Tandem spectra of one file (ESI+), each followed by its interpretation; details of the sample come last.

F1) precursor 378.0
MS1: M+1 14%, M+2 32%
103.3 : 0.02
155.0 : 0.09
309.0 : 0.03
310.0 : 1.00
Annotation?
Tentative composition C15H17Cl3N3O2+. What was isolated is the M+2 isotope of that ion. Observed at 1308 s. Energy setting: 35.

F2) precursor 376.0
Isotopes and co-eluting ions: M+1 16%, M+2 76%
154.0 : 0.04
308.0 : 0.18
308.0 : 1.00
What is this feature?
C15H16Cl3N3O2, seen as [M+H]+; assigned to Prochloraz, CCCN(CCOc1c(Cl)cc(Cl)cc1Cl)C(=O)n1ccnc1. A better scan would help confirm this. Confidence 0.91. Observed at 1388 s. Energy setting: 35.
Chance of each structure for C15H16Cl3N3O2 [M+H]+: Prochloraz, CCCN(CCOc1c(Cl)cc(Cl)cc1Cl)C(=O)n1ccnc1 0.91; not listed 0.09

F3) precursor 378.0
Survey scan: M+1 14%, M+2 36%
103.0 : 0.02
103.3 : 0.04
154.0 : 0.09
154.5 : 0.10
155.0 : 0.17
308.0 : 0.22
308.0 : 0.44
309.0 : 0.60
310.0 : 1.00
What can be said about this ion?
Tentative composition C15H17Cl3N3O2+. What was isolated is the M+2 isotope of that ion. Observed at 1398 s. Energy setting: 35.

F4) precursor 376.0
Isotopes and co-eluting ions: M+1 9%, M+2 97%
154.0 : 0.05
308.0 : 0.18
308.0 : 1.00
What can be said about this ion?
C15H16Cl3N3O2, seen as [M+H]+; assigned to Prochloraz, CCCN(CCOc1c(Cl)cc(Cl)cc1Cl)C(=O)n1ccnc1. A better scan would help confirm this. Confidence 0.91. Observed at 1418 s. Energy setting: 35.
Chance of each structure for C15H16Cl3N3O2 [M+H]+: Prochloraz, CCCN(CCOc1c(Cl)cc(Cl)cc1Cl)C(=O)n1ccnc1 0.91; not listed 0.09

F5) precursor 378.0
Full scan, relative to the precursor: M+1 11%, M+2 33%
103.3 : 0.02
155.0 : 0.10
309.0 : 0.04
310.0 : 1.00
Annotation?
Tentative composition C15H17Cl3N3O2+. What was isolated is the M+2 isotope of that ion. Observed at 1441 s. Energy setting: 35.

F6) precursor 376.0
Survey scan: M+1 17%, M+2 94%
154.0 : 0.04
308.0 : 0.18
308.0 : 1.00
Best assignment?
C15H16Cl3N3O2, seen as [M+H]+; assigned to Prochloraz, CCCN(CCOc1c(Cl)cc(Cl)cc1Cl)C(=O)n1ccnc1. A better scan would help confirm this. Confidence 0.91. Observed at 1460 s. Energy setting: 35.
Chance of each structure for C15H16Cl3N3O2 [M+H]+: Prochloraz, CCCN(CCOc1c(Cl)cc(Cl)cc1Cl)C(=O)n1ccnc1 0.91; not listed 0.09

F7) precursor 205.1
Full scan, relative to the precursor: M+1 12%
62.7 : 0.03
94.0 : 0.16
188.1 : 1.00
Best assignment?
Ion formula C11H13N2O2+; adduct and structure open. A better scan would help confirm this. Confidence 0.96. Observed at 1486 s. Energy setting: 35.

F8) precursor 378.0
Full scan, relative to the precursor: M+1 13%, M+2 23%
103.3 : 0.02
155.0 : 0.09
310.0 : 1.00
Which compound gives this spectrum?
Tentative composition C15H17Cl3N3O2+. What was isolated is the M+2 isotope of that ion. Observed at 1526 s. Energy setting: 35.

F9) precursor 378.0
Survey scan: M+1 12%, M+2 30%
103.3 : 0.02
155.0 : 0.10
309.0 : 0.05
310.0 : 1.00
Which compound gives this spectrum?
Tentative composition C15H17Cl3N3O2+. What was isolated is the M+2 isotope of that ion. Observed at 1553 s. Energy setting: 35.

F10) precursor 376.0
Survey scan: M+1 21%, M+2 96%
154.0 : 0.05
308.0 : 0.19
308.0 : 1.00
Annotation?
C15H16Cl3N3O2, seen as [M+H]+; assigned to Prochloraz, CCCN(CCOc1c(Cl)cc(Cl)cc1Cl)C(=O)n1ccnc1. A better scan would help confirm this. Confidence 0.91. Observed at 1564 s. Energy setting: 35.
Chance of each structure for C15H16Cl3N3O2 [M+H]+: Prochloraz, CCCN(CCOc1c(Cl)cc(Cl)cc1Cl)C(=O)n1ccnc1 0.91; not listed 0.09

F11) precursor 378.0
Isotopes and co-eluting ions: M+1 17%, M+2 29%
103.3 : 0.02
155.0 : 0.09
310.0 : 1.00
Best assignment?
Tentative composition C15H17Cl3N3O2+. What was isolated is the M+2 isotope of that ion. Observed at 1584 s. Energy setting: 35.

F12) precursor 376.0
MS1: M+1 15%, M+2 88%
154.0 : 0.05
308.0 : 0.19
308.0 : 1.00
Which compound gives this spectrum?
C15H16Cl3N3O2, seen as [M+H]+; assigned to Prochloraz, CCCN(CCOc1c(Cl)cc(Cl)cc1Cl)C(=O)n1ccnc1. A better scan would help confirm this. Confidence 0.91. Observed at 1587 s. Energy setting: 35.
Chance of each structure for C15H16Cl3N3O2 [M+H]+: Prochloraz, CCCN(CCOc1c(Cl)cc(Cl)cc1Cl)C(=O)n1ccnc1 0.91; not listed 0.09

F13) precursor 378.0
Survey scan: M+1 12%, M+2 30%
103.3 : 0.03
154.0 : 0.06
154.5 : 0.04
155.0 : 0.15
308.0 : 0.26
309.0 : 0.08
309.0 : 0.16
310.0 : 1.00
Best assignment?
Tentative composition C15H17Cl3N3O2+. What was isolated is the M+2 isotope of that ion. Observed at 1695 s. Energy setting: 35.

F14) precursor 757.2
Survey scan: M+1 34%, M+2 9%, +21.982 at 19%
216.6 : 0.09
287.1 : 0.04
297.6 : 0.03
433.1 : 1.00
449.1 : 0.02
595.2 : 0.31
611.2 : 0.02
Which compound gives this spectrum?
Ion formula C33H41O20+; adduct and structure open. A better scan would help confirm this. Confidence 0.92. Observed at 1741 s. Energy setting: 35.

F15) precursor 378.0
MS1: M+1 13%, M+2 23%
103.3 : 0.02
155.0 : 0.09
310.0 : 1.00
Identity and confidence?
Ion formula C15H17Cl3N3O2+; adduct and structure open. What was isolated is the M+2 isotope of that ion. Observed at 1816 s. Energy setting: 35.

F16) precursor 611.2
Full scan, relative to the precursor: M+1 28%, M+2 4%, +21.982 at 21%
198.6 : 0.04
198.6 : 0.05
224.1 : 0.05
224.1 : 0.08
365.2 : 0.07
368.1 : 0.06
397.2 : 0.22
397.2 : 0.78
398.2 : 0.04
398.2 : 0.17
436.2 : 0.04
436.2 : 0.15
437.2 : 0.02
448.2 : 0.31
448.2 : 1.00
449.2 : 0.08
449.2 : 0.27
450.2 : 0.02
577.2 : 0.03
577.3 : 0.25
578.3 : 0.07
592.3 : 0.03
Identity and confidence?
Tentative composition C27H31O16+. A better scan would help confirm this. Observed at 1909 s. Energy setting: 35.

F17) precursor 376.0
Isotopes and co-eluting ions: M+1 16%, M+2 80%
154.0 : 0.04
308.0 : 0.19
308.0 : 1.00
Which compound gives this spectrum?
C15H16Cl3N3O2, seen as [M+H]+; assigned to Prochloraz, CCCN(CCOc1c(Cl)cc(Cl)cc1Cl)C(=O)n1ccnc1. A better scan would help confirm this. Confidence 0.91. Observed at 1915 s. Energy setting: 35.
Chance of each structure for C15H16Cl3N3O2 [M+H]+: Prochloraz, CCCN(CCOc1c(Cl)cc(Cl)cc1Cl)C(=O)n1ccnc1 0.91; not listed 0.09

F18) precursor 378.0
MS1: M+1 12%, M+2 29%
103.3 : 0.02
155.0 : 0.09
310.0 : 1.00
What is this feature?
Tentative composition C15H17Cl3N3O2+. What was isolated is the M+2 isotope of that ion. Observed at 1930 s. Energy setting: 35.

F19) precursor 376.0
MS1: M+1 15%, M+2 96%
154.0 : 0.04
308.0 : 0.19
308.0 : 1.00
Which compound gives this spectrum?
Tentative composition C15H17Cl3N3O2+. This spectrum alone may not be enough to confirm it. Confidence 0.59. Observed at 1973 s. Energy setting: 35.
Chance of each structure for C15H16Cl3N3O2 [M+H]+: Prochloraz, CCCN(CCOc1c(Cl)cc(Cl)cc1Cl)C(=O)n1ccnc1 0.40; not listed 0.60

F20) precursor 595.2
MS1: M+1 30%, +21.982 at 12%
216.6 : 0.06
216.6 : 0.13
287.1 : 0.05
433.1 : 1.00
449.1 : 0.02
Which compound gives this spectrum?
Ion formula C27H31O15+; adduct and structure open. Class: Flavonoids. A better scan would help confirm this. Confidence 0.96. Observed at 1986 s. Energy setting: 35.

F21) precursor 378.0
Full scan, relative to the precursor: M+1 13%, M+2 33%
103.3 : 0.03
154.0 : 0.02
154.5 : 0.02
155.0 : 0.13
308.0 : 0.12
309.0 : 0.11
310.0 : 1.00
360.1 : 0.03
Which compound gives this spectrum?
Tentative composition C15H17Cl3N3O2+. What was isolated is the M+2 isotope of that ion. Observed at 2001 s. Energy setting: 35.

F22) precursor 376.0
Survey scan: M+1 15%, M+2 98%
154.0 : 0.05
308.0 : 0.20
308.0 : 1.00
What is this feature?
C15H16Cl3N3O2, seen as [M+H]+; assigned to Prochloraz, CCCN(CCOc1c(Cl)cc(Cl)cc1Cl)C(=O)n1ccnc1. A better scan would help confirm this. Confidence 0.91. Observed at 2016 s. Energy setting: 35.
Chance of each structure for C15H16Cl3N3O2 [M+H]+: Prochloraz, CCCN(CCOc1c(Cl)cc(Cl)cc1Cl)C(=O)n1ccnc1 0.91; not listed 0.09

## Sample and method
Source given for the study: Lotus japonicus
MS platform: LTQ-FT (Thermo Fisher Scientific)
Sample: organism: Lotus japonicus; tissue: stem; ecotype: MG-20
Project: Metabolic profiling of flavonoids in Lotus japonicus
